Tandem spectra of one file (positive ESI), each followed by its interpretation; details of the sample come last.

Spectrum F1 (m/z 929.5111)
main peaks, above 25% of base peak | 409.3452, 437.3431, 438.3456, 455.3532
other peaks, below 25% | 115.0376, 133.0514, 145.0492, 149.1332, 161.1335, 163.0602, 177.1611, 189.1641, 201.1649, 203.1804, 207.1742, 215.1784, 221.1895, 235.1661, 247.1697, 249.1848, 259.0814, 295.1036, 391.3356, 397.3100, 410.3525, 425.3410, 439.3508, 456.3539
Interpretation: C47H77O18+; most likely C47H76O18 as [M+H]+. No structure assigned. It comes off at 5.2 min.
Chance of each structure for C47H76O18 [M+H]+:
  0.04 Medicoside F, CC1(C)CCC2(C(=O)OC3OC(CO)C(O)C(O)C3O)CCC3(C)C(=CCC4C5(C)CCC(OC6OCC(O)C(O)C6OC6OC(CO)C(O)C(O)C6O)C(C)(CO)C5CCC43C)C2C1
  0.04 CC1(C)CCC2(C(=O)O)CCC3(C)C(=CCC4C5(C)CCC(OC6OCC(O)C(O)C6OC6OC(CO)C(O)C(OC7OC(CO)C(O)C(O)C7O)C6O)C(C)(CO)C5CCC43C)C2C1
  0.04 CC1(C)CCC2(C(=O)O)CCC3(C)C(=CCC4C5(C)CCC(OC6OCC(OC7OC(CO)C(OC8OC(CO)C(O)C(O)C8O)C(O)C7O)C(O)C6O)C(C)(CO)C5CCC43C)C2C1
  0.88 something else
Peak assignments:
  145.0492 = C6H9O4+
  149.1332 = C11H17+
  163.0602 = C6H11O5+
  189.1641 = C14H21+
  203.1804 = C15H23+
  207.1742 = C14H23O+
  221.1895 = C15H25O+
  247.1697 = C16H23O2+
  249.1848 = C16H25O2+
  259.0814 = C11H15O7+
  295.1036 = C11H19O9+
  391.3356 = C29H43+
  397.3100 = C27H41O2+
  409.3452 = C29H45O+
  410.3525 = C29H46O+•
  425.3410 = C29H45O2+
  437.3431 = C30H45O2+
  455.3532 = C30H47O3+

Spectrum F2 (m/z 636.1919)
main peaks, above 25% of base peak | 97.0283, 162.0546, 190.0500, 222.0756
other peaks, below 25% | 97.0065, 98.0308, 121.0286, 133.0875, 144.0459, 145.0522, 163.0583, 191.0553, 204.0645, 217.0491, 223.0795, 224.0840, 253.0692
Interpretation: Ion formula probably C29H34NO15+. It comes off at 3.4 min.
Peak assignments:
  97.0283 = C5H5O2+
  121.0286 = C7H5O2+
  162.0546 = C9H8NO2+
  190.0500 = C10H8NO3+
  217.0491 = C12H9O4+
  222.0756 = C11H12NO4+

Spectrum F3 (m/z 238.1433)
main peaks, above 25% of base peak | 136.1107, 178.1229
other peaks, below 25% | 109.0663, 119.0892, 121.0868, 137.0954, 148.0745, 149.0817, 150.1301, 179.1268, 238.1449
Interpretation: C13H20NO3+; most likely C13H19NO3 as [M+H]+. No structure assigned. This scan alone may not settle the call. It comes off at 5.5 min.
Peak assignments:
  137.0954 = C9H13O+
  178.1229 = C11H16NO+
  238.1449 = C13H20NO3+ (precursor)

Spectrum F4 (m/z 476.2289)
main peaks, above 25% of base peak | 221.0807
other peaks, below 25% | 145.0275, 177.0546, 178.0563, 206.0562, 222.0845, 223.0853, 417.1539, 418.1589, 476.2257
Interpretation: Ion formula probably C25H34NO8+. It comes off at 3.4 min.
Peak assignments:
  177.0546 = C10H9O3+
  221.0807 = C12H13O4+
  476.2257 = C25H34NO8+ (precursor)

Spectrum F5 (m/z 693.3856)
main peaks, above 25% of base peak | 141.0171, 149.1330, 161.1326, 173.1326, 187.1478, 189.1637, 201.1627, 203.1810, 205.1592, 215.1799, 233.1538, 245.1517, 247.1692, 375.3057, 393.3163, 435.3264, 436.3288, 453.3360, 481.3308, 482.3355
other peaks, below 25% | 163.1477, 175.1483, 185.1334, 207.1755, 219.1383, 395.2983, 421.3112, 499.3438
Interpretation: C37H57O12+; most likely C37H56O12 as [M+H]+. No structure assigned. It comes off at 5.3 min.
Peak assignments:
  149.1330 = C11H17+
  161.1326 = C12H17+
  163.1477 = C12H19+
  173.1326 = C13H17+
  175.1483 = C13H19+
  185.1334 = C14H17+
  187.1478 = C14H19+
  189.1637 = C14H21+
  205.1592 = C14H21O+
  215.1799 = C16H23+
  219.1383 = C14H19O2+
  233.1538 = C15H21O2+
  247.1692 = C16H23O2+
  375.3057 = C28H39+
  393.3163 = C28H41O+
  421.3112 = C29H41O2+
  435.3264 = C30H43O2+
  453.3360 = C30H45O3+
  481.3308 = C31H45O4+
  499.3438 = C31H47O5+

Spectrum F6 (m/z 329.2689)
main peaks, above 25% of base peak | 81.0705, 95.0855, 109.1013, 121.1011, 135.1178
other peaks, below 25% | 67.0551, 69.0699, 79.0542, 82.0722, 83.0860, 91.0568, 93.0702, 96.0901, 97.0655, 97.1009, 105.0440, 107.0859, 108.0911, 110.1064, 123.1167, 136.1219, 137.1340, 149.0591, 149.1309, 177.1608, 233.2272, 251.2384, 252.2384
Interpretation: [M+H]+ of C19H36O4; a weak lead is Avocadene 1-acetate, C=CCCCCCCCCCCCC(O)CC(O)COC(C)=O or something close to it. Likely class: Fatty Acyls. It comes off at 7.7 min.
Chance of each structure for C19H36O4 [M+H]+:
  0.66 Avocadene 1-acetate, C=CCCCCCCCCCCCC(O)CC(O)COC(C)=O
  0.07 [(3R,5R)-1,3-dihydroxyheptadec-16-en-5-yl] acetate, C=CCCCCCCCCCCC(CC(O)CCO)OC(C)=O
  0.05 3,5-dihydroxyheptadec-16-enyl acetate, C=CCCCCCCCCCCC(O)CC(O)CCOC(C)=O
  0.04 1,5-dihydroxyheptadec-16-en-3-yl acetate, C=CCCCCCCCCCCC(O)CC(CCO)OC(C)=O
  0.18 something else
Peak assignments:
  67.0551 = C5H7+
  79.0542 = C6H7+
  81.0705 = C6H9+
  83.0860 = C6H11+
  93.0702 = C7H9+
  95.0855 = C7H11+
  97.1009 = C7H13+
  107.0859 = C8H11+
  109.1013 = C8H13+
  121.1011 = C9H13+
  123.1167 = C9H15+
  135.1178 = C10H15+
  233.2272 = C17H29+

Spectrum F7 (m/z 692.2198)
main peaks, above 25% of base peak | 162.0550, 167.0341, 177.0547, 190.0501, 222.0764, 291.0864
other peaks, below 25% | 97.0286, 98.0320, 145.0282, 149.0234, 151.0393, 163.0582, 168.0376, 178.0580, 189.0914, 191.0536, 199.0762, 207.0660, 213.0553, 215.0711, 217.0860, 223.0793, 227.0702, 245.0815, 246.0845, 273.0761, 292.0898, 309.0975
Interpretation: Ion formula probably C32H38NO16+. It comes off at 3.8 min.
Peak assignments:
  97.0286 = C5H5O2+
  145.0282 = C9H5O2+
  149.0234 = C8H5O3+
  162.0550 = C9H8NO2+
  167.0341 = C8H7O4+
  177.0547 = C10H9O3+
  189.0914 = C12H13O2+
  190.0501 = C10H8NO3+
  217.0860 = C13H13O3+
  222.0764 = C11H12NO4+
  227.0702 = C14H11O3+
  245.0815 = C14H13O4+
  291.0864 = C15H15O6+
  309.0975 = C15H17O7+

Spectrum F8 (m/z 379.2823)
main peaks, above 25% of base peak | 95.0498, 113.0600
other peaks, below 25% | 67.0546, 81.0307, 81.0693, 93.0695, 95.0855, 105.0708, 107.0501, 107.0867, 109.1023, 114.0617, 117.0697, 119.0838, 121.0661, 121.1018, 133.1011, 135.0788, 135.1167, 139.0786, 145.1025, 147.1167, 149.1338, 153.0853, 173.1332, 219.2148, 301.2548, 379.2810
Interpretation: Ion formula probably C23H39O4+. It comes off at 8.4 min.
Chance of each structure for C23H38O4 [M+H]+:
  0.49 Persenone A, CCCCCC=CCC=CCCCCCC=CC(=O)CC(O)COC(C)=O
  0.51 something else
Peak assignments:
  67.0546 = C5H7+
  81.0693 = C6H9+
  93.0695 = C7H9+
  95.0498 = C6H7O+
  95.0855 = C7H11+
  105.0708 = C8H9+
  107.0501 = C7H7O+
  113.0600 = C6H9O2+
  117.0697 = C9H9+
  121.1018 = C9H13+
  133.1011 = C10H13+
  135.1167 = C10H15+
  147.1167 = C11H15+
  173.1332 = C13H17+
  379.2810 = C23H39O4+ (precursor)

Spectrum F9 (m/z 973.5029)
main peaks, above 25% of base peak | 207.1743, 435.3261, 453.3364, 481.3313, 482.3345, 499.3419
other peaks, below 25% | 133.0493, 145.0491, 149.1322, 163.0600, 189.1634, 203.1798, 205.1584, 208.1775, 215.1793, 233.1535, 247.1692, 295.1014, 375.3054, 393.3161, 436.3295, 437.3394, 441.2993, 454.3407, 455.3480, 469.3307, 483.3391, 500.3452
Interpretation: [M+H]+ of C48H76O20; a weak lead is COC(=O)C1(C)CCC2(C(=O)OC3OC(CO)C(O)C(O)C3O)CCC3(C)C(=CCC4C5(C)CCC(OC6OCC(O)C(OC7OC(CO)C(O)C(O)C7O)C6O)C(C)(CO)C5CCC43C)C2C1 or something close to it. Likely class: Prenol lipids. It comes off at 4.8 min.
Chance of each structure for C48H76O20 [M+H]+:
  0.15 Esculentoside L, COC(=O)C1(C)CCC2(C(=O)OC3OC(CO)C(O)C(O)C3O)CCC3(C)C(=CCC4C5(C)CCC(OC6OCC(OC7OC(CO)C(O)C(O)C7O)C(O)C6O)C(C)(CO)C5CCC43C)C2C1
  0.03 COC(=O)C1(C)CCC2(C(=O)OC3OC(CO)C(O)C(O)C3O)CCC3(C)C(=CCC4C5(C)CCC(OC6OCC(O)C(OC7OC(CO)C(O)C(O)C7O)C6O)C(C)(CO)C5CCC43C)C2C1
  0.03 COC(=O)C1(C)CCC2(C(=O)OC3OC(CO)C(O)C(O)C3O)CCC3(C)C(=CCC4C5(C)CCC(OC6OCC(O)C(O)C6OC6OC(CO)C(O)C(O)C6O)C(C)(CO)C5CCC43C)C2C1
  0.79 something else
Peak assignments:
  133.0493 = C5H9O4+
  145.0491 = C6H9O4+
  149.1322 = C11H17+
  163.0600 = C6H11O5+
  189.1634 = C14H21+
  203.1798 = C15H23+
  205.1584 = C14H21O+
  207.1743 = C14H23O+
  215.1793 = C16H23+
  233.1535 = C15H21O2+
  247.1692 = C16H23O2+
  295.1014 = C11H19O9+
  375.3054 = C28H39+
  393.3161 = C28H41O+
  435.3261 = C30H43O2+
  441.2993 = C28H41O4+
  453.3364 = C30H45O3+
  469.3307 = C30H45O4+
  481.3313 = C31H45O4+
  499.3419 = C31H47O5+

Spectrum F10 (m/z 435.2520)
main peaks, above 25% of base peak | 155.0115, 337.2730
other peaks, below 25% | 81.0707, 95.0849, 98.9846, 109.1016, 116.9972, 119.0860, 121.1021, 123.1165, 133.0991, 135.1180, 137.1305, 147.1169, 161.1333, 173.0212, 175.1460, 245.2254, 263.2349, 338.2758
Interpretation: Tentatively the lipid LPA 18:2 (C21H39O7P, [M+H]+). It comes off at 7.1 min.
Peak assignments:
  81.0707 = C6H9+
  95.0849 = C7H11+
  98.9846 = H4O4P+
  109.1016 = C8H13+
  119.0860 = C9H11+
  121.1021 = C9H13+
  123.1165 = C9H15+
  147.1169 = C11H15+
  161.1333 = C12H17+
  173.0212 = C3H10O6P+
  245.2254 = C18H29+
  337.2730 = C21H37O3+

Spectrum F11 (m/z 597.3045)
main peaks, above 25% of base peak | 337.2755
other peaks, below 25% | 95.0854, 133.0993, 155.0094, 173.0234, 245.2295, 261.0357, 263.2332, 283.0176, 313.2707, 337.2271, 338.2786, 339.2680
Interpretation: Ion formula C27H50O12P+; adduct and structure open. This scan alone may not settle the call. It comes off at 6.6 min.

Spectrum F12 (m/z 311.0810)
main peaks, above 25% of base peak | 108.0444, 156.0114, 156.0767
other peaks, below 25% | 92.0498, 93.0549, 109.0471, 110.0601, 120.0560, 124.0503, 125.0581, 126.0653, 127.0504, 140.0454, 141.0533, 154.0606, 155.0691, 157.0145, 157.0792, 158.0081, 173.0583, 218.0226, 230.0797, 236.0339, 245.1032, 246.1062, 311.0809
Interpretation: Likely Sulfadimethoxine, COc1cc(NS(=O)(=O)c2ccc(N)cc2)nc(OC)n1 (C12H14N4O4S, [M+H]+). Likely class: Benzene and substituted derivatives. It comes off at 4.4 min.
Chance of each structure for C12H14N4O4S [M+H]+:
  0.79 Sulfadimethoxine, COc1cc(NS(=O)(=O)c2ccc(N)cc2)nc(OC)n1
  0.09 sulphamoprine, COc1cc(OC)nc(NS(=O)(=O)c2ccc(N)cc2)n1
  0.05 Sulfadoxine, COc1ncnc(NS(=O)(=O)c2ccc(N)cc2)c1OC
  0.07 something else
Peak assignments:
  92.0498 = C6H6N+ (*c1ccc(N)cc1)
  108.0444 = C6H6NO+
  154.0606 = C6H8N3O2+ (*Nc1cc(OC)nc(OC)n1)
  156.0114 = C6H6NO2S+ (*S(=O)(=O)c1ccc(N)cc1)
  156.0767 = C6H10N3O2+ (*Nc1cc(OC)nc(OC)n1)
  218.0226 = C6H8N3O4S+ (*S(=O)(=O)Nc1cc(OC)nc(OC)n1)
  245.1032 = C12H13N4O2+
  311.0809 = C12H15N4O4S+ (precursor)

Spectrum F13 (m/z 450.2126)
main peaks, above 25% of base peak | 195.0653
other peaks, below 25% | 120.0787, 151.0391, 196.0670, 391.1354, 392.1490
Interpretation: C23H32NO8+; most likely C23H32NO8 as [M]+. No structure assigned. Likely class: Benzene and substituted derivatives. It comes off at 3.0 min.
Chance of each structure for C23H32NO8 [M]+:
  0.20 COc1cc(C(O)C(CO)Oc2ccc(C(=O)OCC[N+](C)(C)C)cc2OC)ccc1O (in silico)
  0.80 something else
Peak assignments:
  151.0391 = C8H7O3+
  195.0653 = C10H11O4+

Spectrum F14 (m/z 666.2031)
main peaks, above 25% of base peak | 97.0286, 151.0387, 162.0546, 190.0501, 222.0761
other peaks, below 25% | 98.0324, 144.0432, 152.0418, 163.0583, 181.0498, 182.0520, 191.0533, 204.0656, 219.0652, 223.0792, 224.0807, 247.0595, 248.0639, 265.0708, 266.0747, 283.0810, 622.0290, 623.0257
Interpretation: C30H36NO16+; most likely C30H35NO16 as [M+H]+. No structure assigned. It comes off at 3.5 min.
Peak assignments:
  97.0286 = C5H5O2+
  151.0387 = C8H7O3+
  162.0546 = C9H8NO2+
  181.0498 = C9H9O4+
  190.0501 = C10H8NO3+
  222.0761 = C11H12NO4+
  247.0595 = C13H11O5+
  265.0708 = C13H13O6+
  283.0810 = C13H15O7+

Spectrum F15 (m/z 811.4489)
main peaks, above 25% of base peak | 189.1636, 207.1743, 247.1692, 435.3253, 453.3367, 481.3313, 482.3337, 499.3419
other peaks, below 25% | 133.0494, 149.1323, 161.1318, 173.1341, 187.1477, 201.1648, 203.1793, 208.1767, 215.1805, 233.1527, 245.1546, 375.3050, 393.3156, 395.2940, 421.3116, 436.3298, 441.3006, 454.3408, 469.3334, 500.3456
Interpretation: [M+H]+ of C42H66O15; a weak lead is Esculentoside C, COC(=O)C1(C)CCC2(C(=O)O)CCC3(C)C(=CCC4C5(C)CCC(OC6OCC(OC7OC(CO)C(O)C(O)C7O)C(O)C6O)C(C)(CO)C5CCC43C)C2C1 or something close to it. Likely class: Prenol lipids. It comes off at 4.8 min.
Chance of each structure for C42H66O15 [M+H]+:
  0.13 Esculentoside C, COC(=O)C1(C)CCC2(C(=O)O)CCC3(C)C(=CCC4C5(C)CCC(OC6OCC(OC7OC(CO)C(O)C(O)C7O)C(O)C6O)C(C)(CO)C5CCC43C)C2C1
  0.13 COC(=O)C1(C)CCC2(C(=O)OC3OC(CO)C(O)C(O)C3O)CCC3(C)C(=CCC4C5(C)CCC(OC6OCC(O)C(O)C6O)C(C)(CO)C5CCC43C)C2C1
  0.07 COC(=O)C1(C)CCC2(C(=O)O)CCC3(C)C(=CCC4C5(C)CCC(OC6OCC(O)C(O)C6OC6OC(CO)C(O)C(O)C6O)C(C)(CO)C5CCC43C)C2C1
  0.67 something else
Peak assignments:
  133.0494 = C5H9O4+
  149.1323 = C11H17+
  161.1318 = C12H17+
  187.1477 = C14H19+
  189.1636 = C14H21+
  203.1793 = C15H23+
  207.1743 = C14H23O+
  233.1527 = C15H21O2+
  245.1546 = C16H21O2+
  247.1692 = C16H23O2+
  375.3050 = C28H39+
  393.3156 = C28H41O+
  395.2940 = C27H39O2+
  421.3116 = C29H41O2+
  435.3253 = C30H43O2+
  441.3006 = C28H41O4+
  453.3367 = C30H45O3+
  469.3334 = C30H45O4+
  481.3313 = C31H45O4+
  499.3419 = C31H47O5+

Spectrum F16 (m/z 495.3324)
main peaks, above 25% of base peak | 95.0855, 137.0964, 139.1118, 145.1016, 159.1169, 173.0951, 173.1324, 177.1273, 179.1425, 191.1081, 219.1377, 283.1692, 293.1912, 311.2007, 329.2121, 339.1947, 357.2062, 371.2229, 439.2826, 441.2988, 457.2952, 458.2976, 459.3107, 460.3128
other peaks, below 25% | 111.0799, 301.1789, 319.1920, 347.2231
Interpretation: Tentatively CC(CC(O)C(C)(O)C1CCC2(O)C3=C(CCC12C)C1(C)CC(O)C(O)CC1C(=O)C3)C(C)(C)O (C28H46O7, [M+H]+). It comes off at 4.1 min.

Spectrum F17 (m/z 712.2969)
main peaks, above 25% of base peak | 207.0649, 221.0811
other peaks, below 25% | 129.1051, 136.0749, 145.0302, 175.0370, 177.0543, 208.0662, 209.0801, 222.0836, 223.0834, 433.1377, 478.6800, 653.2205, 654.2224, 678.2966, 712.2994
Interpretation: Ion formula probably C37H46NO13+. It comes off at 4.6 min.
Peak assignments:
  177.0543 = C10H9O3+
  207.0649 = C11H11O4+
  209.0801 = C11H13O4+
  221.0811 = C12H13O4+
  653.2205 = C34H37O13+
  712.2994 = C37H46NO13+ (precursor)

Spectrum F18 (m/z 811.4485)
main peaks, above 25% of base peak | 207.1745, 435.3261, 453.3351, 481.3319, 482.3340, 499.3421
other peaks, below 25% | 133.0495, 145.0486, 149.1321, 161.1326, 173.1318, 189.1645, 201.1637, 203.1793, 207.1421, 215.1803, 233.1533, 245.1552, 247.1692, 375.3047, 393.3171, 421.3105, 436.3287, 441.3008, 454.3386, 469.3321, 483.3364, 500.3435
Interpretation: [M+H]+ of C42H66O15; a weak lead is Esculentoside C, COC(=O)C1(C)CCC2(C(=O)O)CCC3(C)C(=CCC4C5(C)CCC(OC6OCC(OC7OC(CO)C(O)C(O)C7O)C(O)C6O)C(C)(CO)C5CCC43C)C2C1 or something close to it. Likely class: Prenol lipids. It comes off at 5.3 min.
Chance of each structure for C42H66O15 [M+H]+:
  0.13 Esculentoside C, COC(=O)C1(C)CCC2(C(=O)O)CCC3(C)C(=CCC4C5(C)CCC(OC6OCC(OC7OC(CO)C(O)C(O)C7O)C(O)C6O)C(C)(CO)C5CCC43C)C2C1
  0.13 COC(=O)C1(C)CCC2(C(=O)OC3OC(CO)C(O)C(O)C3O)CCC3(C)C(=CCC4C5(C)CCC(OC6OCC(O)C(O)C6O)C(C)(CO)C5CCC43C)C2C1
  0.07 COC(=O)C1(C)CCC2(C(=O)O)CCC3(C)C(=CCC4C5(C)CCC(OC6OCC(O)C(O)C6OC6OC(CO)C(O)C(O)C6O)C(C)(CO)C5CCC43C)C2C1
  0.67 something else
Peak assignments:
  133.0495 = C5H9O4+
  145.0486 = C6H9O4+
  149.1321 = C11H17+
  161.1326 = C12H17+
  173.1318 = C13H17+
  189.1645 = C14H21+
  201.1637 = C15H21+
  203.1793 = C15H23+
  207.1745 = C14H23O+
  215.1803 = C16H23+
  233.1533 = C15H21O2+
  247.1692 = C16H23O2+
  375.3047 = C28H39+
  421.3105 = C29H41O2+
  435.3261 = C30H43O2+
  441.3008 = C28H41O4+
  453.3351 = C30H45O3+
  469.3321 = C30H45O4+
  481.3319 = C31H45O4+
  499.3421 = C31H47O5+

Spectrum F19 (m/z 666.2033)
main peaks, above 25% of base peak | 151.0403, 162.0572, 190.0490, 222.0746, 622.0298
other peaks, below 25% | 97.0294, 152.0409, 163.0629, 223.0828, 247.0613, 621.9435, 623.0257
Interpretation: Ion formula probably C30H36NO16+. Another ion of the same compound would help confirm this. Some main peaks are unassigned, so the spectrum may be mixed. It comes off at 3.2 min.

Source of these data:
Source given for the study: food metagenome
Acquired on: maXis
Extract: ethanol-water
Material: food
Method: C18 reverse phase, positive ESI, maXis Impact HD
Title: GFOP - Food - Plate1-26;28
Keywords: Food, Global FoodOmics, GFOP, Beverage
